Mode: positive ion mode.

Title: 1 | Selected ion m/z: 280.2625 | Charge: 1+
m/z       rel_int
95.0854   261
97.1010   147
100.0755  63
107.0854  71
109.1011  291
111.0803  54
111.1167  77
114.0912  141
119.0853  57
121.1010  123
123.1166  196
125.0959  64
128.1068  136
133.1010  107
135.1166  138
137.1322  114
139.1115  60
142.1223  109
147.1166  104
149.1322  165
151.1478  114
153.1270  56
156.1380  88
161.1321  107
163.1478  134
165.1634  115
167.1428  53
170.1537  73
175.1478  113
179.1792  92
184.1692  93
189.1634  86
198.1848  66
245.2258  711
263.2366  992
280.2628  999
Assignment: A weak lead: FA 18:2 amide, C18H33NO, [M+H]+. It comes off at 1364 s.
Peak formulas, by exact mass: 280.2628 = C18H34NO+ (precursor); 263.2366 = C18H31O+; 245.2258 = C18H29+; 198.1848 = C12H24NO+; 184.1692 = C11H22NO+; 179.1792 = C13H23+; 170.1537 = C10H20NO+; 167.1428 = C11H19O+; 165.1634 = C12H21+; 163.1478 = C12H19+; 156.1380 = C9H18NO+; 153.1270 = C10H17O+; 151.1478 = C11H19+; 149.1322 = C11H17+; 147.1166 = C11H15+; 142.1223 = C8H16NO+; 139.1115 = C9H15O+; 137.1322 = C10H17+; 135.1166 = C10H15+; 133.1010 = C10H13+; 128.1068 = C7H14NO+; 125.0959 = C8H13O+; 123.1166 = C9H15+; 121.1010 = C9H13+; 119.0853 = C9H11+; 114.0912 = C6H12NO+; 111.1167 = C8H15+; 111.0803 = C7H11O+; 109.1011 = C8H13+; 107.0854 = C8H11+; 100.0755 = C5H10NO+; 97.1010 = C7H13+; 95.0854 = C7H11+

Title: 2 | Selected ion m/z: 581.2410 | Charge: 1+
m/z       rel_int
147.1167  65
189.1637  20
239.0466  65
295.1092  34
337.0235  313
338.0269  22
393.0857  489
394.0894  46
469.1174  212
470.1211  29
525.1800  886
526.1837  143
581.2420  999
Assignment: Precursor loses C4H8 to 525.1800. Low-mass fragments fit 147.1167 C11H15+. It comes off at 1376 s.

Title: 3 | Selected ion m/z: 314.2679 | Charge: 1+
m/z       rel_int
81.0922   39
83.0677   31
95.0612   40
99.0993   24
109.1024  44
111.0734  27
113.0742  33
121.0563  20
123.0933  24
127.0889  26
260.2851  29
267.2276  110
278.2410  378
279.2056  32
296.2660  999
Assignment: Ion formula probably C18H36NO3+. Much of the strong signal is not assigned to this ion. It comes off at 1362 s.

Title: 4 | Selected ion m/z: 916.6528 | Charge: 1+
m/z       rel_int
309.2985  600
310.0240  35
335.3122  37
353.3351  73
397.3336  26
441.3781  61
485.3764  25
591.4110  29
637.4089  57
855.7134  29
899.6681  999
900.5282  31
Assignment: Ion formula probably C46H94NO16+. This scan alone may not settle the call. Much of the strong signal is not assigned to this ion. It comes off at 1382 s.

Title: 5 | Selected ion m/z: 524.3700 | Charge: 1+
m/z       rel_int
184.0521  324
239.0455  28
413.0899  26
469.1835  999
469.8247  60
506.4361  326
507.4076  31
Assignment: Ion formula C26H55NO7P+; adduct and structure open. Much of the strong signal is not assigned to this ion. It comes off at 1374 s.

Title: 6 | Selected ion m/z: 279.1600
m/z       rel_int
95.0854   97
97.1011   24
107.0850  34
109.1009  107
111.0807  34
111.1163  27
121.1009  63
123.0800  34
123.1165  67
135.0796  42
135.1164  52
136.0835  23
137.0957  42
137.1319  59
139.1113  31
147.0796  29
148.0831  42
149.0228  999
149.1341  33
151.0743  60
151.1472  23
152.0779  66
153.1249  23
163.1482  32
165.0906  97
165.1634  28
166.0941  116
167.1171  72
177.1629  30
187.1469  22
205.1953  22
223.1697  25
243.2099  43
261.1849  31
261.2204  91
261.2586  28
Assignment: Formula candidates: C13H27O4S+, score 0.11. Low-mass fragments fit 137.1319 C10H17+, 135.1164 C10H15+, 123.1165 C9H15+, 121.1009 C9H13+, 109.1009 C8H13+, 95.0854 C7H11+. It comes off at 1366 s.

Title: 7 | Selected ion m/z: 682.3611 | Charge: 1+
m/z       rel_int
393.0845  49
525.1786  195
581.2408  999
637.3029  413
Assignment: Formula candidates: C31H56NO15+, score 0.77. Under C31H56NO15+: fragment formulas: 637.3029 C29H49O15+, 581.2408 C25H41O15+, 525.1786 C21H33O15+, 393.0845 C11H21O15+. Precursor loses C2H7N to 637.3029. It comes off at 1383 s.

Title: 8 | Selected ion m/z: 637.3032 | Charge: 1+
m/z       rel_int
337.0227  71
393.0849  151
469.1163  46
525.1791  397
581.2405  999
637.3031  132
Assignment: Ion formula probably C33H51O8P2+. This ion alone may not settle the call. It comes off at 1370 s.
Peak formulas, by exact mass: 637.3031 = C33H51O8P2+ (precursor); 581.2405 = C29H43O8P2+; 525.1791 = C25H35O8P2+; 469.1163 = C21H27O8P2+; 393.0849 = C15H23O8P2+; 337.0227 = C11H15O8P2+

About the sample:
Organism or sample type: Homo sapiens
Acquired on: LTQ Orbitrap Velos
Preparation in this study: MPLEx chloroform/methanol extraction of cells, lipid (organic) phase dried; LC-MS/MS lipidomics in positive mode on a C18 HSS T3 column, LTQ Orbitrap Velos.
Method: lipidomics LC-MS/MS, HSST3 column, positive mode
Material: primary lung fibroblasts
Treatment: mock infection (control)
Time: 0 h
Data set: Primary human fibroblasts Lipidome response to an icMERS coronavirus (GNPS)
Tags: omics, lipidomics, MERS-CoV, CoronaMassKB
